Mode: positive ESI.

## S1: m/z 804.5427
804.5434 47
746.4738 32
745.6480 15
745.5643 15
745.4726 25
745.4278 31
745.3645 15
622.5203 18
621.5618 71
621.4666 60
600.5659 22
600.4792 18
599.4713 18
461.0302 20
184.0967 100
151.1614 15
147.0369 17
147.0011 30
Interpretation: Tentatively the lipid PC O-36:5;O (C44H80NO8P, [M+Na]+). This scan alone may not settle the call. Elutes at 8.0 min.
Peak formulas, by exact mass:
  184.0967 = C9H14NO3+
  745.4726 = C41H71NaO8P+ loss of C3H9N
  746.4738 = C40H70NNaO8P+ loss of C4H10
  804.5434 = C44H80NNaO8P+ (precursor)

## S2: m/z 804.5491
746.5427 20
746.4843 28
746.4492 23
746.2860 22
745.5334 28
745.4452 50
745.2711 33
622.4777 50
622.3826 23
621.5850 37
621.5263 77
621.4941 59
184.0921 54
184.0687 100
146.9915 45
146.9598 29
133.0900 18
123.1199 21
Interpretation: Tentative composition C44H80NNaO8P+. This scan alone may not settle the call. Elutes at 8.1 min.

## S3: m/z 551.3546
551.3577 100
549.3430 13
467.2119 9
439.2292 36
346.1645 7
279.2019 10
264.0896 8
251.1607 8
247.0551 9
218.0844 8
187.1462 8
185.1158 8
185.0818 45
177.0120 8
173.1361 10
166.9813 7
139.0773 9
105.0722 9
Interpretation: Tentative composition C29H52NaO8+. This scan alone may not settle the call. Elutes at 8.1 min.

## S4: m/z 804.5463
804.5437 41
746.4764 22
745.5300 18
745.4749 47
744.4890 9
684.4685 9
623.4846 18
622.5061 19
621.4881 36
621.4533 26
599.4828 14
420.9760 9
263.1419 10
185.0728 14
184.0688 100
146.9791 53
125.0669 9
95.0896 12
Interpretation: Tentative composition C44H80NNaO8P+. This scan alone may not settle the call. Elutes at 8.1 min.

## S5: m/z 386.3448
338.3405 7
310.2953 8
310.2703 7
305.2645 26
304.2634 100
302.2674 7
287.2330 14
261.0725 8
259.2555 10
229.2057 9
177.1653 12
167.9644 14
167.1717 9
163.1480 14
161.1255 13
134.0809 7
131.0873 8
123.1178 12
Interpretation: By mass alone: 163.1480 C12H19+, 134.0809 C5H12NO3+, 123.1178 C9H15+. No formula scored well. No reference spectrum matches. Elutes at 8.2 min.

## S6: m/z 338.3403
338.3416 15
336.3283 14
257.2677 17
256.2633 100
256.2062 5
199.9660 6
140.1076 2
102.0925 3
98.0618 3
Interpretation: [M+H]+ of C22H43NO; a weak lead is N-cyclohexylhexadecanamide, CCCCCCCCCCCCCCCC(=O)NC1CCCCC1 or something close to it. This scan alone may not settle the call. Elutes at 8.3 min.
Structure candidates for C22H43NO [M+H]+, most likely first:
  N-cyclohexylhexadecanamide, CCCCCCCCCCCCCCCC(=O)NC1CCCCC1: 0.67
  something else: 0.33
Peak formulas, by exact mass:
  256.2633 = C16H34NO+ loss of C6H10
  338.3416 = C22H44NO+ (precursor)

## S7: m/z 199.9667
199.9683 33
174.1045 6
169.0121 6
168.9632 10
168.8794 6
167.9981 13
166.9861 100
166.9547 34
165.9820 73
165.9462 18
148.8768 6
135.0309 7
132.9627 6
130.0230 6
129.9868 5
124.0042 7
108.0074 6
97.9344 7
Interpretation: Composition C7H6NS3+; not identified further. This scan alone may not settle the call. Much of the strong signal is not assigned to this ion. Elutes at 8.6 min.

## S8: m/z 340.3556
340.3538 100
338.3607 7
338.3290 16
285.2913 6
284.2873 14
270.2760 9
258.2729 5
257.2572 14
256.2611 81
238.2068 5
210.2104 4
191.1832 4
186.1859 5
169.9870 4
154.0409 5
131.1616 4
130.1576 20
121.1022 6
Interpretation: By mass alone: 130.1576 C8H20N+, 121.1022 C9H13+. Formula candidates: C22H46NO+ 0.41. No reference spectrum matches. Elutes at 8.8 min.

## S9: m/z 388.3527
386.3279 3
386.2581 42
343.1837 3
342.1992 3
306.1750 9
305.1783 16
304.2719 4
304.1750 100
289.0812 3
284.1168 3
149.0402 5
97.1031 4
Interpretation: Composition C24H47NNaO+; not identified further. Another ion of the same compound would help confirm this. Much of the strong signal is not assigned to this ion. Elutes at 8.8 min.

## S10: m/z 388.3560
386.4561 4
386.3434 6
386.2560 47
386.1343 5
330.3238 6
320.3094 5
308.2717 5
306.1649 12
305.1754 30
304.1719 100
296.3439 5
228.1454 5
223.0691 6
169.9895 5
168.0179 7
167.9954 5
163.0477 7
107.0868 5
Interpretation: Tentative composition C26H46NO+. This scan alone may not settle the call. Much of the strong signal is not assigned to this ion. Elutes at 8.8 min.

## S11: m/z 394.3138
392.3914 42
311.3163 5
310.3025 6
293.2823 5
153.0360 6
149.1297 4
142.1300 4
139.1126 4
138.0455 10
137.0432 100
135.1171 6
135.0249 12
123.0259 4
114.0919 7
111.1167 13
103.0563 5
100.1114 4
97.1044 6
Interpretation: By mass alone: 135.1171 C10H15+, 111.1167 C8H15+. No formula scored well. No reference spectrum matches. Elutes at 8.9 min.

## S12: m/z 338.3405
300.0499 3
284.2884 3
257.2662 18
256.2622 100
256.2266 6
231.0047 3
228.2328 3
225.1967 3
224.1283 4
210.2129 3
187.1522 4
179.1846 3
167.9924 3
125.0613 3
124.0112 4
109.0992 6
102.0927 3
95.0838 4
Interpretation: Tentative composition C22H44NO+. Class: Fatty Acyls. Elutes at 8.9 min.
Structure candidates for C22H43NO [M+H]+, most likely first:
  N-cyclohexylhexadecanamide, CCCCCCCCCCCCCCCC(=O)NC1CCCCC1: 0.18
  something else: 0.82
Peak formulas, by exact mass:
  256.2622 = C16H34NO+ loss of C6H10

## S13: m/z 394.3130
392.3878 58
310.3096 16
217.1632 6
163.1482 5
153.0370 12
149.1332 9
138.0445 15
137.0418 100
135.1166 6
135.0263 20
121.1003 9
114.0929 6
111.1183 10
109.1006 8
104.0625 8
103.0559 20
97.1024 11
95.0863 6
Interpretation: By mass alone: 163.1482 C12H19+, 149.1332 C11H17+, 135.1166 C10H15+, 97.1024 C7H13+, 95.0863 C7H11+. No formula scored well. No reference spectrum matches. Elutes at 8.9 min.

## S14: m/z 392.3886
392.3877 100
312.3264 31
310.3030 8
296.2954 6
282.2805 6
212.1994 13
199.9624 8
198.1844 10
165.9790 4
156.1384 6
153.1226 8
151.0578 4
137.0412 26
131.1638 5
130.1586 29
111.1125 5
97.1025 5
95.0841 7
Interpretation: Likely N-octyloctadeca-9,12-dienamide, CCCCCC=CCC=CCCCCCCCC(=O)NCCCCCCCC or a close isomer (C26H49NO, [M+H]+). Elutes at 9.0 min.
Structure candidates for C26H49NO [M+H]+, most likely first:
  N-octyloctadeca-9,12-dienamide, CCCCCC=CCC=CCCCCCCCC(=O)NCCCCCCCC: 0.71
  something else: 0.29
Peak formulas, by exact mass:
  95.0841 = C7H11+
  97.1025 = C7H13+
  130.1586 = C8H20N+
  156.1384 = C9H18NO+
  198.1844 = C12H24NO+
  212.1994 = C13H26NO+
  282.2805 = C18H36NO+
  296.2954 = C19H38NO+ loss of C7H12
  312.3264 = C20H42NO+ loss of C6H8
  392.3877 = C26H50NO+ (precursor)

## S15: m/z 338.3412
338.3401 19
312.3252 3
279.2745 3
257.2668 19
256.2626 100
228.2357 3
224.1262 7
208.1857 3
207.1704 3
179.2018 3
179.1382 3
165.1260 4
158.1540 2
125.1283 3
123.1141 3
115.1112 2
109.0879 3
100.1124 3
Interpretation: C22H44NO+; most likely C22H43NO as [M+H]+. No structure assigned. This scan alone may not settle the call. Elutes at 9.0 min.
Structure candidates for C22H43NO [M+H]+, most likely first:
  N-cyclohexylhexadecanamide, CCCCCCCCCCCCCCCC(=O)NC1CCCCC1: 0.31
  something else: 0.69
Peak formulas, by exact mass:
  165.1260 = C11H17O+
  256.2626 = C16H34NO+ loss of C6H10
  338.3401 = C22H44NO+ (precursor)

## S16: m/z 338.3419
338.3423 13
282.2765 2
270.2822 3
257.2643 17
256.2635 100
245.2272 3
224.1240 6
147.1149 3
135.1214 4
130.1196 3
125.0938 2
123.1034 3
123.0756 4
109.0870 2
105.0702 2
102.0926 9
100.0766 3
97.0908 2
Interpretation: C22H44NO+; most likely C22H43NO as [M+H]+. No structure assigned. Elutes at 9.0 min.
Structure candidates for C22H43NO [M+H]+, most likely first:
  N-cyclohexylhexadecanamide, CCCCCCCCCCCCCCCC(=O)NC1CCCCC1: 0.34
  something else: 0.66
Peak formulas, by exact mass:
  102.0926 = C5H12NO+
  256.2635 = C16H34NO+ loss of C6H10
  338.3423 = C22H44NO+ (precursor)

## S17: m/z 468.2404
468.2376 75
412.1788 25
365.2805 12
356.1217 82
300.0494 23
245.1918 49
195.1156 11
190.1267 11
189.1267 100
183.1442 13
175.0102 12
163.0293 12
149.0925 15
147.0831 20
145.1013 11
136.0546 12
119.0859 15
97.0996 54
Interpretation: Precursor loses C4H8 to 412.1788. By mass alone: 145.1013 C11H13+, 119.0859 C9H11+. No formula scored well. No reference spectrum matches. Elutes at 9.0 min.

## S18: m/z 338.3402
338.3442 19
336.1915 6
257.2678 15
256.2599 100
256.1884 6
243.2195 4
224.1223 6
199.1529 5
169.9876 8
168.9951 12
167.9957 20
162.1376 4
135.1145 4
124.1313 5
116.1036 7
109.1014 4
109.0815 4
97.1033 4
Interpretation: Composition C22H44NO+; not identified further. This scan alone may not settle the call. Much of the strong signal is not assigned to this ion. Elutes at 9.0 min.

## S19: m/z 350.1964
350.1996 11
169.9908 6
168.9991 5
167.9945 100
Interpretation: C20H32NS2+; most likely C20H31NS2 as [M+H]+. No structure assigned. Elutes at 9.1 min.
Peak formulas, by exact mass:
  167.9945 = C7H6NS2+
  350.1996 = C20H32NS2+ (precursor)

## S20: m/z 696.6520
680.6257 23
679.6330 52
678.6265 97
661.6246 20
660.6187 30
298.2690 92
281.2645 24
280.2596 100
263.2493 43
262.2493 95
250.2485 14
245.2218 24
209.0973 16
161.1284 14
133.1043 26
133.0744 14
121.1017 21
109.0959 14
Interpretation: Tentative composition C43H86NO5+. Much of the strong signal is not assigned to this ion. Elutes at 9.1 min.

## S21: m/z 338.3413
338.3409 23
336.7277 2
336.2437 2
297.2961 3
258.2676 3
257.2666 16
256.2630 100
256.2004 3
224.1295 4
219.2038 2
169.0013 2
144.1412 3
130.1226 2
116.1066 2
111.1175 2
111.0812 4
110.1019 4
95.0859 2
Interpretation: [M+H]+ of C22H43NO; a weak lead is N-cyclohexylhexadecanamide, CCCCCCCCCCCCCCCC(=O)NC1CCCCC1 or something close to it. This scan alone may not settle the call. Elutes at 9.2 min.
Structure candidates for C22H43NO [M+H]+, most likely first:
  N-cyclohexylhexadecanamide, CCCCCCCCCCCCCCCC(=O)NC1CCCCC1: 0.67
  something else: 0.33
Peak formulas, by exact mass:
  256.2630 = C16H34NO+ loss of C6H10
  338.3409 = C22H44NO+ (precursor)

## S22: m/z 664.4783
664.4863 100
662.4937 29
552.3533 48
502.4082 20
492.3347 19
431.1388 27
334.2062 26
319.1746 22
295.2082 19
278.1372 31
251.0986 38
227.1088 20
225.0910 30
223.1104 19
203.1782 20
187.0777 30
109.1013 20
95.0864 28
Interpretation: By mass alone: 109.1013 C8H13+, 95.0864 C7H11+. Formula candidates: C35H70NO8S+ 0.12. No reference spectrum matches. Elutes at 9.2 min.

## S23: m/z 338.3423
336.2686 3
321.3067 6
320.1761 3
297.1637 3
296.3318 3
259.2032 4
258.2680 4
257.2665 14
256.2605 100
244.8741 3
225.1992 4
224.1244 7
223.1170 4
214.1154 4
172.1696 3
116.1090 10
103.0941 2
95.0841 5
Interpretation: Composition C22H44NO+; not identified further. This scan alone may not settle the call. Much of the strong signal is not assigned to this ion. Elutes at 9.2 min.

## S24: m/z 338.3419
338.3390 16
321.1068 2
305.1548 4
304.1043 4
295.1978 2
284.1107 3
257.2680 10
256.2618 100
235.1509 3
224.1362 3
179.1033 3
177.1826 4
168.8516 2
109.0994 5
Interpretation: Tentative composition C22H44NO+. Elutes at 9.2 min.
Structure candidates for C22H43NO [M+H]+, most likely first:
  N-cyclohexylhexadecanamide, CCCCCCCCCCCCCCCC(=O)NC1CCCCC1: 0.17
  something else: 0.83
Peak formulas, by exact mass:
  256.2618 = C16H34NO+ loss of C6H10
  338.3390 = C22H44NO+ (precursor)

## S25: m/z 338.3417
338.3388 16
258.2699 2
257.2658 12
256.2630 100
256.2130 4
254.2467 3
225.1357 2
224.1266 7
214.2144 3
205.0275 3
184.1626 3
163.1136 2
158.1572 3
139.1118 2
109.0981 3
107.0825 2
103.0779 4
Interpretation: C22H44NO+; most likely C22H43NO as [M+H]+. No structure assigned. This scan alone may not settle the call. Elutes at 9.3 min.
Structure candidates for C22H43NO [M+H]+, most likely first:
  N-cyclohexylhexadecanamide, CCCCCCCCCCCCCCCC(=O)NC1CCCCC1: 0.27
  something else: 0.73
Peak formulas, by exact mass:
  256.2630 = C16H34NO+ loss of C6H10
  338.3388 = C22H44NO+ (precursor)

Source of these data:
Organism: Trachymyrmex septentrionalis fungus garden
Instrument: maXis
Preparation in this study: Fungus gardens extracted with dichloromethane:methanol 2:1; UltiMate 3000 UPLC, Kinetex C18 1.7 um 50x2.1 mm column, maXis Q-TOF, ESI positive.
Extract: dichloromethane-methanol 2:1
Method: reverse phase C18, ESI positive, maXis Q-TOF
Latitude and longitude as deposited: 34.58 N, 78.45 W
Material: fungus garden
Dataset: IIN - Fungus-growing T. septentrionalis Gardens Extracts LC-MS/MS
